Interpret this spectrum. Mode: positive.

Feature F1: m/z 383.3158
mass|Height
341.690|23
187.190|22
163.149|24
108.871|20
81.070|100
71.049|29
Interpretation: Best ion formula, uncertain: C23H43O4+. Estimated probability 0.51. RT = 3.0 min.
Fragment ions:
  m/z 71.049 C4H7O+
  m/z 81.070 C6H9+
  m/z 163.149 C12H19+

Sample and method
MS platform: Orbitrap Fusion Lumos
Sample metadata: run type: blank; method: C18 reverse phase, positive ESI, Orbitrap Fusion Lumos
Dataset: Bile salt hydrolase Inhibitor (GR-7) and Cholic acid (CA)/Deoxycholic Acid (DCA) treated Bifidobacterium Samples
